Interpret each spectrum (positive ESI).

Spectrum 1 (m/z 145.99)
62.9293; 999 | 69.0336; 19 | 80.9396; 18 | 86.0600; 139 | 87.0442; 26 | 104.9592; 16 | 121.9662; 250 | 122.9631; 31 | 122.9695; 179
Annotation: Reads as inorganic or metal-containing ion. (p = 0.80). Observed at 4.7 min.

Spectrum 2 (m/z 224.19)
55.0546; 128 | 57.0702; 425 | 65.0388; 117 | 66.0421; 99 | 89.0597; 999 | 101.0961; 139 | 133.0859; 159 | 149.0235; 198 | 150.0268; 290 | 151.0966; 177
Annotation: Not annotated. Observed at 5.4 min.

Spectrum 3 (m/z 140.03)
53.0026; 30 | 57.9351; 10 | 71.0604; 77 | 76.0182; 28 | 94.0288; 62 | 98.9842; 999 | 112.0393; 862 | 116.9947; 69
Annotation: Unassigned. Observed at 4.7 min.

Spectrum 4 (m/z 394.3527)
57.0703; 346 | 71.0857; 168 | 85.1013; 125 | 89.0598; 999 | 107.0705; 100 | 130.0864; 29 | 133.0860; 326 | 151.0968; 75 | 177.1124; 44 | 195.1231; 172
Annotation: Fragments with one fitting formula: 151.0968 C6H15O4+, 133.0860 C6H13O3+, 107.0705 C4H11O3+, 89.0598 C4H9O2+, 85.1013 C6H13+, 71.0857 C5H11+, 57.0703 C4H9+. Observed at 5.3 min.

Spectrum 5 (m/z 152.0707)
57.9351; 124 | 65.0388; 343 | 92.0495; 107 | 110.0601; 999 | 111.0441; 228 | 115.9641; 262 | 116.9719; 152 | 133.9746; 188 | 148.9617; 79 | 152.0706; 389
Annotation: Fragments with one fitting formula: 111.0441 C6H7O2+, 110.0601 C6H8NO+, 92.0495 C6H6N+, 65.0388 C5H5+. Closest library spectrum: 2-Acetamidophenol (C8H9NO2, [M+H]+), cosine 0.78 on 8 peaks; too weak to name it. Observed at 4.8 min.

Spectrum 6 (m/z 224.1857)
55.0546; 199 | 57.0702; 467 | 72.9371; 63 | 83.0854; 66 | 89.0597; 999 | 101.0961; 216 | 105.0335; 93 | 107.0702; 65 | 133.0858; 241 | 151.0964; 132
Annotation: Fragments with one fitting formula: 151.0964 C6H15O4+, 107.0702 C4H11O3+. Observed at 4.7 min.

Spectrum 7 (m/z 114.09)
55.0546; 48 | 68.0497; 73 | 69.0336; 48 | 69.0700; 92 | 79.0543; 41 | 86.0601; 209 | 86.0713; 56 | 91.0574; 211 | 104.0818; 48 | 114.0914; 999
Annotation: Fragments with one fitting formula: 86.0713 C3H8N3+, 86.0601 C4H8NO+, 69.0700 C5H9+, 69.0336 C4H5O+, 68.0497 C4H6N+, 55.0546 C4H7+. Observed at 4.7 min.

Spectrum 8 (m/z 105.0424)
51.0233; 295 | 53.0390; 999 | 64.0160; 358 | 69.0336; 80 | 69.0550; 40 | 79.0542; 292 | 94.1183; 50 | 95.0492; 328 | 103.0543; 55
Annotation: Fragments with one fitting formula: 53.0390 C4H5+, 51.0233 C4H3+. Observed at 5.3 min.

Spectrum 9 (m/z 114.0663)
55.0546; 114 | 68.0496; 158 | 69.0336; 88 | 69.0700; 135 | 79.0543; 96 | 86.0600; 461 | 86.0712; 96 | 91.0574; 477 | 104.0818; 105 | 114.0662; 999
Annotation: Fragments with one fitting formula: 86.0712 C3H8N3+, 86.0600 C4H8NO+, 69.0700 C5H9+, 69.0336 C4H5O+, 68.0496 C4H6N+, 55.0546 C4H7+. Observed at 4.8 min.

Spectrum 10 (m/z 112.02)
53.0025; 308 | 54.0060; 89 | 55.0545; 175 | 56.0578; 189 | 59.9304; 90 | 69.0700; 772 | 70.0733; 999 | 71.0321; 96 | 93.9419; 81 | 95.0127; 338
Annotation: Not annotated. Observed at 5.4 min.

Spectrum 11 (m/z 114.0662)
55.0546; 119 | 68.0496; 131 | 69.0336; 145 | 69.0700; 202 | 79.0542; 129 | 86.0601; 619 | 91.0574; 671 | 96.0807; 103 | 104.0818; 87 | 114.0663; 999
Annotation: Fragments with one fitting formula: 86.0601 C4H8NO+, 69.0700 C5H9+, 69.0336 C4H5O+, 68.0496 C4H6N+, 55.0546 C4H7+. Observed at 5.3 min.

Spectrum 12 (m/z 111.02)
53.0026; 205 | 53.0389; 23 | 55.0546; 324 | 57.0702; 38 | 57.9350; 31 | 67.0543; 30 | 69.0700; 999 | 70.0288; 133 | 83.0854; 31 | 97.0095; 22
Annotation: Not annotated. Observed at 4.5 min.

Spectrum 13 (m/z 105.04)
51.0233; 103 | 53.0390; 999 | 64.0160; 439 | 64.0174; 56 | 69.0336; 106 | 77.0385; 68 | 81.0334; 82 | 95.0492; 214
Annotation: No annotation. Observed at 5.1 min.

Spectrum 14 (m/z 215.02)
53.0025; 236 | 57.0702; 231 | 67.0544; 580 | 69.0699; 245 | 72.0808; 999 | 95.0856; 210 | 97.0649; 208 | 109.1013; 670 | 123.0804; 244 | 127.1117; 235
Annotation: Fragments with one fitting formula: 67.0544 C5H7+. Observed at 4.7 min.

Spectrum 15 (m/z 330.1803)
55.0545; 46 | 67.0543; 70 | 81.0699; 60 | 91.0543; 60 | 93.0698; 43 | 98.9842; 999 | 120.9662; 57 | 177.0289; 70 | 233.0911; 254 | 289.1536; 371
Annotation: Fragments with one fitting formula: 91.0543 C7H7+, 81.0699 C6H9+, 67.0543 C5H7+. Observed at 5.2 min.

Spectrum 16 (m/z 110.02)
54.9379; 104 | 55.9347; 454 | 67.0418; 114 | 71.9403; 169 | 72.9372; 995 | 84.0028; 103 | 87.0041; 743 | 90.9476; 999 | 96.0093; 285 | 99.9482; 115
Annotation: Reads as inorganic or metal-containing ion. (p = 0.80). Observed at 4.6 min.

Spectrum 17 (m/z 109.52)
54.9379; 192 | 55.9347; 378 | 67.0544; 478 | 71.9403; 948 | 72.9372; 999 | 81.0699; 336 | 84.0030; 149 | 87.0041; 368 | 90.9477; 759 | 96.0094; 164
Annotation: Reads as inorganic or metal-containing ion. (p = 0.80). Observed at 5.4 min.

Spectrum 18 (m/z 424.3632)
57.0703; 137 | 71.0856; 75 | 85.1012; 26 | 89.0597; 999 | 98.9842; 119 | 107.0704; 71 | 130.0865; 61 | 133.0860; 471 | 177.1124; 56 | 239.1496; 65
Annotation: Fragments with one fitting formula: 133.0860 C6H13O3+, 130.0865 C6H12NO2+, 107.0704 C4H11O3+, 89.0597 C4H9O2+, 71.0856 C5H11+, 57.0703 C4H9+. Observed at 5.3 min.

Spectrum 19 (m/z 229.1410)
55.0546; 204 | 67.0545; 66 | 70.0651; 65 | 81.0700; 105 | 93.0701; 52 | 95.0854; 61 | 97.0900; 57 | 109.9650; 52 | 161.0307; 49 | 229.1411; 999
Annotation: Fragments with one fitting formula: 70.0651 C4H8N+. Observed at 4.5 min.

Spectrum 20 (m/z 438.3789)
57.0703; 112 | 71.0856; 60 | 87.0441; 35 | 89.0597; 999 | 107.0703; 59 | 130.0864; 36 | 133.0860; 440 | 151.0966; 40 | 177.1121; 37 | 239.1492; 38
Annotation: Fragments with one fitting formula: 133.0860 C6H13O3+, 107.0703 C4H11O3+, 89.0597 C4H9O2+, 71.0856 C5H11+, 57.0703 C4H9+. Observed at 5.2 min.

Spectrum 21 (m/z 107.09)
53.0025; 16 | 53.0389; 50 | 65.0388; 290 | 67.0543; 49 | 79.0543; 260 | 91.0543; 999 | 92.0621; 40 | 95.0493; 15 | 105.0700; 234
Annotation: Not annotated. Observed at 5.1 min.

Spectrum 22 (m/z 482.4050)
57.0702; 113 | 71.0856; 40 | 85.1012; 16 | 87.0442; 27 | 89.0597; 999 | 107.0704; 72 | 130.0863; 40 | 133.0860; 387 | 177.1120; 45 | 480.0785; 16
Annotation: Fragments with one fitting formula: 133.0860 C6H13O3+, 107.0704 C4H11O3+, 89.0597 C4H9O2+, 57.0702 C4H9+. Observed at 5.4 min.

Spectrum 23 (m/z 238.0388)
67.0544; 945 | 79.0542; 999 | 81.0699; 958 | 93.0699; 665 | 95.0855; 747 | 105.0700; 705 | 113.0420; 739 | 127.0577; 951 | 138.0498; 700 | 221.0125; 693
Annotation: Fragments with one fitting formula: 105.0700 C8H9+, 93.0699 C7H9+, 81.0699 C6H9+, 79.0542 C6H7+, 67.0544 C5H7+. Observed at 5.4 min.

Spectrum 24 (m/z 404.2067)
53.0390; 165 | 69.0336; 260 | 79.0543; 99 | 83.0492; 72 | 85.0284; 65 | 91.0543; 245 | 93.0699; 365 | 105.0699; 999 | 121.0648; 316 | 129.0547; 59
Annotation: Fragments with one fitting formula: 129.0547 C6H9O3+, 121.0648 C8H9O+, 105.0699 C8H9+, 93.0699 C7H9+, 91.0543 C7H7+, 85.0284 C4H5O2+, 83.0492 C5H7O+, 79.0543 C6H7+, 69.0336 C4H5O+, 53.0390 C4H5+. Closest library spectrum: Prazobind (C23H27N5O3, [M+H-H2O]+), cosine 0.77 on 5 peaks; too weak to name it. Observed at 5.4 min.

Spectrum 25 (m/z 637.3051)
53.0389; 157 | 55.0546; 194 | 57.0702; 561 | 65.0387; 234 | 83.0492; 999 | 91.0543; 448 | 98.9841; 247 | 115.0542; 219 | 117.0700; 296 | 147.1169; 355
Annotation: Fragments with one fitting formula: 147.1169 C11H15+, 117.0700 C9H9+, 115.0542 C9H7+, 91.0543 C7H7+, 83.0492 C5H7O+, 65.0387 C5H5+, 57.0702 C4H9+, 55.0546 C4H7+, 53.0389 C4H5+. Observed at 5.0 min.

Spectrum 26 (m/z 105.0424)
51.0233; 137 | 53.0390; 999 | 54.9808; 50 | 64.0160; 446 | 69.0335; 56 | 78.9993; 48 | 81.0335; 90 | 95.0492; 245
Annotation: Fragments with one fitting formula: 53.0390 C4H5+, 51.0233 C4H3+. Observed at 4.5 min.

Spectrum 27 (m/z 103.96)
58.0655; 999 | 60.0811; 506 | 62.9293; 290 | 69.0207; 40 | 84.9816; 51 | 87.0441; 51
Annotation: Unassigned. Observed at 4.7 min.

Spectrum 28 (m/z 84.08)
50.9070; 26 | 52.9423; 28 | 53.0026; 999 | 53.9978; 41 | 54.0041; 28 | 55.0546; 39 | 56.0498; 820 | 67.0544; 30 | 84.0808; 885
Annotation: Fragments with one fitting formula: 56.0498 C3H6N+. Observed at 5.1 min.

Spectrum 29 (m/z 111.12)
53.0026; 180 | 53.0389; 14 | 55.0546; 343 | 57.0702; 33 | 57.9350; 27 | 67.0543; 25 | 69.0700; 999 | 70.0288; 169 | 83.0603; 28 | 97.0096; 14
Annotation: No confident match or formula. Observed at 4.8 min.

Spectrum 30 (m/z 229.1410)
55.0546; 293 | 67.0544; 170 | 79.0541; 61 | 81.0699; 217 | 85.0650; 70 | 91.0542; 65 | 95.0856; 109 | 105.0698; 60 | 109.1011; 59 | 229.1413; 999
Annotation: Not annotated. Observed at 5.4 min.

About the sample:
Mass spectrometer: Q Exactive
Sample metadata: material: metabolite standard mixture 3 (sugars, organic acids, phosphates, nucleotides); run type: standard; method: MS/MS fragmentation, positive mode
Study: Glasgow Polyomics Metabolite Standards (mainly amino acid, sugar, nucleotide, and TCA cycle metabolism) measured with pHILIC and HILIC gradients
MassIVE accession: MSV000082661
